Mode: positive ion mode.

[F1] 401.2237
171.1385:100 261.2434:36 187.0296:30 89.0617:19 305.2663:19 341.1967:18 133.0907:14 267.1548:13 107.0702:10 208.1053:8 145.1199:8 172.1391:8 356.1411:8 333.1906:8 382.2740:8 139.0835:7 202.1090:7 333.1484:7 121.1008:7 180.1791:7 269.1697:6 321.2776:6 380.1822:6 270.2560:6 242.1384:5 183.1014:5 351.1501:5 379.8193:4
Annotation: By mass alone: 171.1385 C10H19O2+, 121.1008 C9H13+, 107.0702 C4H11O3+. tR 5.1 min.

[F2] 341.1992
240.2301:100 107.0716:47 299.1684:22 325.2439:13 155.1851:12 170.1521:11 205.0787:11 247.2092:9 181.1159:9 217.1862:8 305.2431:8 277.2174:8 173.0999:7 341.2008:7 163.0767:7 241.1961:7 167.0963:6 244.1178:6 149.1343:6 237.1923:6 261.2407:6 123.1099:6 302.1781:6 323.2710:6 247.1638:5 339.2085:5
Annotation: Ion formula probably C15H33O6S+. A better scan would help confirm this. tR 5.1 min.

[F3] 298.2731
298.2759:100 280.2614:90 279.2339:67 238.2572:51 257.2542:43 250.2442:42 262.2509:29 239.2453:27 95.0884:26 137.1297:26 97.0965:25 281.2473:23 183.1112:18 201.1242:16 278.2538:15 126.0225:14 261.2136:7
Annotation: Composition C18H36NO2+; not identified further. Some main peaks are unassigned, so the spectrum may be mixed. tR 5.1 min.

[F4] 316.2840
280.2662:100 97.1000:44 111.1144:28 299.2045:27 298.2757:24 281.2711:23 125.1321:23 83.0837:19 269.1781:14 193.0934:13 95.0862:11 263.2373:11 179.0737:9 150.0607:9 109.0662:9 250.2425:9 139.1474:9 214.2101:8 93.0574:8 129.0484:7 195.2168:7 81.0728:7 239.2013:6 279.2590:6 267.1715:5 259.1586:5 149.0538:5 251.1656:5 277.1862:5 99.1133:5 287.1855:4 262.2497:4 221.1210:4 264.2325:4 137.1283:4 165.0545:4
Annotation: Composition C18H38NO3+; not identified further. tR 5.1 min.

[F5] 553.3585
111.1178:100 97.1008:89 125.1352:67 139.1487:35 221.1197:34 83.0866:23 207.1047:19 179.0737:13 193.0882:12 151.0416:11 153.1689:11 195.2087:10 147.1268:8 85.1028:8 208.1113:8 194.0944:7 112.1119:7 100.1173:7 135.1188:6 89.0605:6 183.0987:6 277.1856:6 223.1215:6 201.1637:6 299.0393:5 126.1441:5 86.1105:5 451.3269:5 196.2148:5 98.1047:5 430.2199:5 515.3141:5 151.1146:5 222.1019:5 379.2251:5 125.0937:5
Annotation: By mass alone: 139.1487 C10H19+, 112.1119 C7H14N+, 111.1178 C8H15+, 97.1008 C7H13+, 89.0605 C4H9O2+, 83.0866 C6H11+. tR 5.1 min.

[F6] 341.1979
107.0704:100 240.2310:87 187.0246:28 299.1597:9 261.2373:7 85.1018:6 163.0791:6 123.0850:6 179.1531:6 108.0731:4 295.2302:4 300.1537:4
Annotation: Ion formula probably C15H33O6S+. A better scan would help confirm this. tR 5.1 min.

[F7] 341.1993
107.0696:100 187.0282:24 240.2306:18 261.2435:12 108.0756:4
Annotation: Tentatively 2-(2-undecoxyethoxy)ethyl hydrogen sulfate, CCCCCCCCCCCOCCOCCOS(=O)(=O)O or a related isomer (C15H32O6S, [M+H]+). Class: Organic sulfuric acids and derivatives. A better scan would help confirm this. tR 5.1 min.
Peak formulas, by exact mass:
- 261.2435 C15H33O3+ (SO3 lost)
- 187.0282 C4H11O6S+
- 107.0696 C4H11O3+
Ranked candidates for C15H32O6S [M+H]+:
- 2-(2-undecoxyethoxy)ethyl hydrogen sulfate, CCCCCCCCCCCOCCOCCOS(=O)(=O)O 61%
- none of these 39%

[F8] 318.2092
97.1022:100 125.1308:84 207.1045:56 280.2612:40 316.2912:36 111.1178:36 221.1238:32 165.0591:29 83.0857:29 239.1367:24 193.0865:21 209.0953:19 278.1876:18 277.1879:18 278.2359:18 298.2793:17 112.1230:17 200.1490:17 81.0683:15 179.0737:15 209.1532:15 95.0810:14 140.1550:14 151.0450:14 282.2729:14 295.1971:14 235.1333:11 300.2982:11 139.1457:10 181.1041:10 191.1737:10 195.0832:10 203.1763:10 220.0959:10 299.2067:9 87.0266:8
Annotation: Ion formula probably C16H32NO3S+. Some main peaks are unassigned, so the spectrum may be mixed. tR 5.2 min.

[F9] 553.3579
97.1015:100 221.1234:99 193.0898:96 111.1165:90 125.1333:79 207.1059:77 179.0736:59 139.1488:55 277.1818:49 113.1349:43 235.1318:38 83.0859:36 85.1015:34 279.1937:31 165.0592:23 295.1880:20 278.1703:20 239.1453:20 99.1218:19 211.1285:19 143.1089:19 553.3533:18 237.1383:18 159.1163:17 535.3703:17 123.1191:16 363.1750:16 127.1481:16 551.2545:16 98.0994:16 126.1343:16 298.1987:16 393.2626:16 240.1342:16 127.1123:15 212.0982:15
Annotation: By mass alone: 159.1163 C12H15+, 139.1488 C10H19+, 127.1481 C9H19+, 127.1123 C8H15O+, 125.1333 C9H17+, 111.1165 C8H15+, 97.1015 C7H13+, 85.1015 C6H13+, 83.0859 C6H11+. tR 5.2 min.

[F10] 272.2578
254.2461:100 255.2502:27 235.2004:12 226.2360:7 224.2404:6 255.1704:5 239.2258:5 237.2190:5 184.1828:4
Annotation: Ion C16H34NO2+, likely [M+H]+ of C16H33NO2; structure open. A better scan would help confirm this. tR 5.2 min.
Peak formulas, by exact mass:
- 254.2461 C16H32NO+ (H2O lost)
- 237.2190 C16H29O+ (H2O + NH3 lost)

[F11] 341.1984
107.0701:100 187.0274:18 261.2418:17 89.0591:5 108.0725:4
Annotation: Tentatively 2-(2-undecoxyethoxy)ethyl hydrogen sulfate, CCCCCCCCCCCOCCOCCOS(=O)(=O)O or a related isomer (C15H32O6S, [M+H]+). Class: Organic sulfuric acids and derivatives. tR 5.2 min.
Peak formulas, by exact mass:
- 261.2418 C15H33O3+ (SO3 lost)
- 187.0274 C4H11O6S+
- 107.0701 C4H11O3+
- 89.0591 C4H9O2+
Ranked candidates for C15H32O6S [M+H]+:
- 2-(2-undecoxyethoxy)ethyl hydrogen sulfate, CCCCCCCCCCCOCCOCCOS(=O)(=O)O 59%
- none of these 41%

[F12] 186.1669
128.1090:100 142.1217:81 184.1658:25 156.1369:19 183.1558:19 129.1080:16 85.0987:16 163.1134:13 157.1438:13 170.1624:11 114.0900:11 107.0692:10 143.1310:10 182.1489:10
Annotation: Not annotated. tR 5.2 min.

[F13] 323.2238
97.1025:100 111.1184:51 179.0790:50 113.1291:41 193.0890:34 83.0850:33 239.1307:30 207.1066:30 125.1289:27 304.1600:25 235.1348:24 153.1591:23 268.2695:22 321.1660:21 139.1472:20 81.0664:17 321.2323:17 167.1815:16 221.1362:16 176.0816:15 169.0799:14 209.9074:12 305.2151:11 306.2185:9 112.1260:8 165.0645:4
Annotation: Ion formula probably C16H35O4S+. tR 5.3 min.

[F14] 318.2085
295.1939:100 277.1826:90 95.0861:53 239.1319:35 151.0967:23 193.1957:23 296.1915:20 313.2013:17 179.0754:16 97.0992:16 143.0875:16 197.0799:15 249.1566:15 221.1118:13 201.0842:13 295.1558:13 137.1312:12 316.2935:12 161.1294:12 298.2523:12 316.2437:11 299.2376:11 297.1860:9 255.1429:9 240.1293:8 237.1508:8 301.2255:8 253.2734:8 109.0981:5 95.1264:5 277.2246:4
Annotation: Ion formula probably C16H32NO3S+. A better scan would help confirm this. tR 5.3 min.

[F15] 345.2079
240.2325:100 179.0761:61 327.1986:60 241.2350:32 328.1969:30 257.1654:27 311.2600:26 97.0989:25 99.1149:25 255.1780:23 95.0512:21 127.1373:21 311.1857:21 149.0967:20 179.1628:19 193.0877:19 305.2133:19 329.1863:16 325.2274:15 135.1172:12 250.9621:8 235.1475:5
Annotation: Losses from the precursor: H2O to 327.1986. By mass alone: 149.0967 C10H13O+, 135.1172 C10H15+. tR 5.3 min.

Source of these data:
Organism or sample type: Homo sapiens
MS platform: maXis
Study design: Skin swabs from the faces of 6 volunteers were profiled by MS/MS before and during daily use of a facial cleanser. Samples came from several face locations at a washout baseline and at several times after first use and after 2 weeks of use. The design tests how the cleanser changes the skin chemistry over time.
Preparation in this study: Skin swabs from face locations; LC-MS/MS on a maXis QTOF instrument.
Sample: treatment: Colgate facial cleanser; time: day 14, 4 hours after use; material: facial skin swab
Dataset: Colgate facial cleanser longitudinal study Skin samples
